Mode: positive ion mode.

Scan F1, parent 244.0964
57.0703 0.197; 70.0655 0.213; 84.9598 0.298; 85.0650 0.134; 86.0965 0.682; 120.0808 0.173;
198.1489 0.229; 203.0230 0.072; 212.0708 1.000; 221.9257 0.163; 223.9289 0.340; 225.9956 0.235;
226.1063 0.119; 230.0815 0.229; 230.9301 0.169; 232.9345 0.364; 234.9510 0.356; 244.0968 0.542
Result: Best ion formula, uncertain: C14H14NO3+. This scan alone may not settle the call. Elutes at 153 s.

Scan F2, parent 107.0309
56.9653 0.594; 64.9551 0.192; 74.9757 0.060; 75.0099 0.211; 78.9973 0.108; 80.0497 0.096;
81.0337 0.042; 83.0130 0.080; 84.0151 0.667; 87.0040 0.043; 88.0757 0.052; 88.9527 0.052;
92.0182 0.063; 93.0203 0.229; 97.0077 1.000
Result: No confident match or formula. Elutes at 157 s.

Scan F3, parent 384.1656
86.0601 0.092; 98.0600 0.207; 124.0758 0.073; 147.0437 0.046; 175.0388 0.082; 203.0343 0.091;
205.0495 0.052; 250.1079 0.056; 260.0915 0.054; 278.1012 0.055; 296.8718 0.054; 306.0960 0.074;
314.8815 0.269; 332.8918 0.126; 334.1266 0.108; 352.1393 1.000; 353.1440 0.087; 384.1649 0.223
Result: C18H26NO8+; most likely C18H25NO8 as [M+H]+. No structure assigned. Elutes at 159 s.
Peak assignments: 86.0601 = C4H8NO+ | 98.0600 = C5H8NO+ | 124.0758 = C7H10NO+ | 147.0437 = C9H7O2+ | 175.0388 = C10H7O3+ | 203.0343 = C11H7O4+ | 205.0495 = C11H9O4+ | 250.1079 = C13H16NO4+ | 278.1012 = C14H16NO5+ | 306.0960 = C15H16NO6+ | 352.1393 = C17H22NO7+ | 384.1649 = C18H26NO8+ precursor

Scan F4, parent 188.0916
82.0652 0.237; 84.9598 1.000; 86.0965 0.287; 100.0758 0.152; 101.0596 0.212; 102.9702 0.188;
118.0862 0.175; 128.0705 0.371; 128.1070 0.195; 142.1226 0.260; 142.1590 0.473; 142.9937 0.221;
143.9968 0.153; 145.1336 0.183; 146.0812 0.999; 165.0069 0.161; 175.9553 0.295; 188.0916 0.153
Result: Best ion formula, uncertain: C8H14NO4+. Elutes at 160 s.

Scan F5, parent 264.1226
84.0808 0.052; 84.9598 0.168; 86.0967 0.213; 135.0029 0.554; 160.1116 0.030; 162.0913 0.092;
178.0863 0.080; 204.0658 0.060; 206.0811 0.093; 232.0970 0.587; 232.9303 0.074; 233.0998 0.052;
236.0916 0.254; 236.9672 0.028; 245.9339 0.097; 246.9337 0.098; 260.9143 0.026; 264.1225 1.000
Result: C14H18NO4+; most likely C14H17NO4 as [M+H]+. No structure assigned. Elutes at 162 s.
Peak assignments: 84.0808 = C5H10N+ | 86.0967 = C5H12N+ | 160.1116 = C11H14N+ | 162.0913 = C10H12NO+ | 178.0863 = C10H12NO2+ | 204.0658 = C11H10NO3+ | 206.0811 = C11H12NO3+ | 232.0970 = C13H14NO3+ | 236.0916 = C12H14NO4+ | 264.1225 = C14H18NO4+ precursor

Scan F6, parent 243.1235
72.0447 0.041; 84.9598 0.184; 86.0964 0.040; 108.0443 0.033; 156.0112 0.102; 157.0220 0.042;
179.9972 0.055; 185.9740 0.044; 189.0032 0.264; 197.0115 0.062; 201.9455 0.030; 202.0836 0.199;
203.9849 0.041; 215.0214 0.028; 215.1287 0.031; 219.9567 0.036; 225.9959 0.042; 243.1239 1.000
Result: Losses from the precursor: CO to 215.1287. Small ions: 108.0443 C6H6NO+, 86.0964 C5H12N+, 72.0447 C3H6NO+. Commonly read as 86.0964 (leucine or isoleucine immonium), though other structures fit. Elutes at 164 s.

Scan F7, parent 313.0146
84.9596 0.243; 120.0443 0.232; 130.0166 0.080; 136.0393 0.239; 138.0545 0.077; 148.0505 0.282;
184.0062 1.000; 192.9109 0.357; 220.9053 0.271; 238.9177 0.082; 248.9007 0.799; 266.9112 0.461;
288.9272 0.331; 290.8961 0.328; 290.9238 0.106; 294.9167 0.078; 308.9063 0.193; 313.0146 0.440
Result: C11H10ClN4O3S+; most likely C11H9ClN4O3S as [M+H]+. No structure assigned. Some main peaks are unassigned, so the spectrum may be mixed. Elutes at 172 s.

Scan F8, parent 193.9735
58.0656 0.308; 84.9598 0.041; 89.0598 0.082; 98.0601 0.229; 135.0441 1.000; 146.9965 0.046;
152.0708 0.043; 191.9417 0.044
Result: Unassigned. Elutes at 179 s.

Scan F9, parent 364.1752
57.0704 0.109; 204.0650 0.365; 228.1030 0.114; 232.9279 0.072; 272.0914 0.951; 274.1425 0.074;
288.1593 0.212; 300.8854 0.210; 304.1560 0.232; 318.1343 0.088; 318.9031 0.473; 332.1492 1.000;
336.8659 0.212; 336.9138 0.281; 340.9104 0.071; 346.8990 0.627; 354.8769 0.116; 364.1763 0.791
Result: Losses from the precursor: CH4O to 332.1492. Small ions: 57.0704 C4H9+. Elutes at 181 s.

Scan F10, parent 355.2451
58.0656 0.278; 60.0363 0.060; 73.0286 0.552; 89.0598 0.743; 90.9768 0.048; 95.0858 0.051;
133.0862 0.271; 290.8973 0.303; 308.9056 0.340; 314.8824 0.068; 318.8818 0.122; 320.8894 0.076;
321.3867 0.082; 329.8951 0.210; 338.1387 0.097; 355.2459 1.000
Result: Small ions: 133.0862 C6H13O3+, 95.0858 C7H11+, 89.0598 C4H9O2+, 73.0286 C3H5O2+, 58.0656 C3H8N+. Commonly read as 133.0862 (polyethylene glycol unit), 89.0598 (polyethylene glycol unit), though other structures fit. Elutes at 186 s.

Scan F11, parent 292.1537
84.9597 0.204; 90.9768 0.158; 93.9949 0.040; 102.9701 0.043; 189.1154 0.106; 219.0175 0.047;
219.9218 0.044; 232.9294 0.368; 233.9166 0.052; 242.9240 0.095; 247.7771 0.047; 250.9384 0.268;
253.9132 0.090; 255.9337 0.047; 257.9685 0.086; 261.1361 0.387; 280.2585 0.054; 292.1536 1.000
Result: Composition C16H22NO4+; not identified further. This scan alone may not settle the call. Elutes at 192 s.

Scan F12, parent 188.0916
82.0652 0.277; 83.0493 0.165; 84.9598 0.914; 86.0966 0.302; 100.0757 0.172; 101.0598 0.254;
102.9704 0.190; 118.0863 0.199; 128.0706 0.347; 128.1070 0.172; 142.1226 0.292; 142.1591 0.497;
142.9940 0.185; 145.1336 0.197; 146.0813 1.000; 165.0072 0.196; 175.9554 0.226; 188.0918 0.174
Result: Best ion formula, uncertain: C8H14NO4+. Elutes at 192 s.

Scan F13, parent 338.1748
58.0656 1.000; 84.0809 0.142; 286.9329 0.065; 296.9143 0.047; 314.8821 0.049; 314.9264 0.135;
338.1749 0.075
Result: Tentatively Olopatadine, CN(C)CCC=C1c2ccccc2COc2ccc(CC(=O)O)cc21 or a related isomer (C21H23NO3, [M+H]+). Elutes at 197 s.
Peak assignments: 58.0656 = C3H8N+ | 84.0809 = C5H10N+ | 338.1749 = C21H24NO3+ precursor
Possible structures for C21H23NO3 [M+H]+ (probability): Olopatadine, CN(C)CCC=C1c2ccccc2COc2ccc(CC(=O)O)cc21, p=0.46 | other, p=0.54

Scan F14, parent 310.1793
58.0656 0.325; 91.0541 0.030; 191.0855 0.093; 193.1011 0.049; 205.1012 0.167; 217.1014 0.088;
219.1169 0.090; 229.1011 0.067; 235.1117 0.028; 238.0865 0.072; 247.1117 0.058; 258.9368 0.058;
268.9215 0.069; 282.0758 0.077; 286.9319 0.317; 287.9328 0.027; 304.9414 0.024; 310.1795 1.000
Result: Losses from the precursor: C3H9NO2 to 219.1169. Small ions: 91.0541 C7H7+, 58.0656 C3H8N+. Elutes at 205 s.

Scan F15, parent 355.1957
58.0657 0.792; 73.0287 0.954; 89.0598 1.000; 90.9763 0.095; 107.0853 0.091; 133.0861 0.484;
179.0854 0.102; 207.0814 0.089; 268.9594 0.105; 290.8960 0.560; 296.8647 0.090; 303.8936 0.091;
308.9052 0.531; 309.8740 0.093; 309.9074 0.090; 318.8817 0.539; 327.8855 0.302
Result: Best ion formula, uncertain: C15H31O9+. This ion alone may not settle the call. Elutes at 205 s.

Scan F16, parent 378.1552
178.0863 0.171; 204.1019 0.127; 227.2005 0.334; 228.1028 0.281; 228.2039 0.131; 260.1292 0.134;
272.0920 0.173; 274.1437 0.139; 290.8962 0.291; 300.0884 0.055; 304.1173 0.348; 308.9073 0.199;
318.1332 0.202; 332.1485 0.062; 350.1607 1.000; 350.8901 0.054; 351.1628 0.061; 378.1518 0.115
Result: C19H24NO7+; most likely C19H23NO7 as [M+H]+. No structure assigned. Elutes at 210 s.
Peak assignments: 178.0863 = C10H12NO2+ | 204.1019 = C12H14NO2+ | 228.1028 = C14H14NO2+ | 260.1292 = C15H18NO3+ | 272.0920 = C15H14NO4+ | 274.1437 = C16H20NO3+ | 304.1173 = C16H18NO5+ | 318.1332 = C17H20NO5+ | 332.1485 = C18H22NO5+ | 350.1607 = C18H24NO6+ | 378.1518 = C19H24NO7+ precursor

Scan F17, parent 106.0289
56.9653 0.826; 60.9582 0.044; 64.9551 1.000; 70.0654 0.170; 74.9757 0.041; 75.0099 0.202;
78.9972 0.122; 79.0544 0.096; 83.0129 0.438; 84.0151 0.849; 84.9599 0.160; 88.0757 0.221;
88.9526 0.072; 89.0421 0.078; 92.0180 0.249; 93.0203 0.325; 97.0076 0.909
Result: Not annotated. Elutes at 211 s.

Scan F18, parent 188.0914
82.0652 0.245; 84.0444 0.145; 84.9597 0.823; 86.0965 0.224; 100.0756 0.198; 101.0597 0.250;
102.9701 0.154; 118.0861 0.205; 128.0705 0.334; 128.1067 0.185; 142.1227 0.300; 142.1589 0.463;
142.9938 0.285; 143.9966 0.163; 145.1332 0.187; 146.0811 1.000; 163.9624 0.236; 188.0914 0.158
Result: Best ion formula, uncertain: C8H14NO4+. Elutes at 223 s.

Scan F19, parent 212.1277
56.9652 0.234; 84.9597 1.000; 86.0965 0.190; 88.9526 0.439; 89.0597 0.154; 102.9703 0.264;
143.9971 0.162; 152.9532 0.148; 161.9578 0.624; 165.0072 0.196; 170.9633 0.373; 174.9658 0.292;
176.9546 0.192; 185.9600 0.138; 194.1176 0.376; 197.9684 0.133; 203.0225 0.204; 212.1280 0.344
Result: C11H18NO3+; most likely C11H17NO3 as [M+H]+. No structure assigned. Some main peaks are unassigned, so the spectrum may be mixed. Elutes at 223 s.

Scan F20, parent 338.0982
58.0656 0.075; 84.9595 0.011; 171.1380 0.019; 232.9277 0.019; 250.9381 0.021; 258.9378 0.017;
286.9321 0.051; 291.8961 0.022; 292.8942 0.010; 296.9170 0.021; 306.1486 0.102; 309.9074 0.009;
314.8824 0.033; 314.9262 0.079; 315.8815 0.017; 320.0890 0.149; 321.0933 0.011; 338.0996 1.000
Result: Composition C17H17NNaO5+; not identified further. This ion alone may not settle the call. Elutes at 231 s.

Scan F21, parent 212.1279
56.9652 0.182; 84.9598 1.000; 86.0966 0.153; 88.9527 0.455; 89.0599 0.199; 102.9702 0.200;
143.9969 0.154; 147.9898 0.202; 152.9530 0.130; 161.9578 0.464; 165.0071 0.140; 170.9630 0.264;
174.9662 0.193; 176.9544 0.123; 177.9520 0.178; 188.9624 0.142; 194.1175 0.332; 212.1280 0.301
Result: Best ion formula, uncertain: C11H18NO3+. Some main peaks are unassigned, so the spectrum may be mixed. Elutes at 253 s.

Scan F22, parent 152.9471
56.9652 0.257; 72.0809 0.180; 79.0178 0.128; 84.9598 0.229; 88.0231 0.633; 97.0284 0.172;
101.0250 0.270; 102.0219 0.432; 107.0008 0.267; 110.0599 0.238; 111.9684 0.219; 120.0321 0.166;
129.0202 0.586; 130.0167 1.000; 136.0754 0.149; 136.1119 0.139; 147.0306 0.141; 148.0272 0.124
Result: Unknown. Elutes at 255 s.

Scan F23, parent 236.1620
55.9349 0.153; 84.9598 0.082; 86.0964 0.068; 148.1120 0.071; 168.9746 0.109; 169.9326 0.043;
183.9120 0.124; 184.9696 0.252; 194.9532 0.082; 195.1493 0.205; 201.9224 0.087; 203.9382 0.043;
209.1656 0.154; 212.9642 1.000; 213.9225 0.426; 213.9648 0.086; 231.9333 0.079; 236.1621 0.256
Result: Composition C12H23NNaO2+; not identified further. This ion alone may not settle the call. Some main peaks are unassigned, so the spectrum may be mixed. Elutes at 257 s.

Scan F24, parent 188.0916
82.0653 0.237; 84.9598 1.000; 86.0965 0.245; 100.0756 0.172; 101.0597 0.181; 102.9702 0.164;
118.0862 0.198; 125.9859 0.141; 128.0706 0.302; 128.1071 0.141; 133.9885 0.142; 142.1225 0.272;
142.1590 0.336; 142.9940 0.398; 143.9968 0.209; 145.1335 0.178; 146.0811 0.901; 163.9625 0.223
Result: Best ion formula, uncertain: C8H14NO4+. Some main peaks are unassigned, so the spectrum may be mixed. Elutes at 258 s.

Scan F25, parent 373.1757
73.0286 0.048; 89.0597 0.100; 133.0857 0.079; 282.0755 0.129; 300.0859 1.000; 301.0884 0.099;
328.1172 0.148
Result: Formula candidates: C20H25N2O5+ (71% of fragment height). If right, neutral C20H24N2O5, [M+H]+. Assuming C20H25N2O5+: fragment formulas: 328.1172 C18H18NO5+, 300.0859 C16H14NO5+, 73.0286 C3H5O2+. Losses from the precursor: C2H7N to 328.1172. Elutes at 259 s.

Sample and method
Instrument: Q Exactive
Study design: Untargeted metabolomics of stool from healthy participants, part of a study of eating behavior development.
Method: C18 RP-UHPLC, Q Exactive, positive mode
Run type: standard
Data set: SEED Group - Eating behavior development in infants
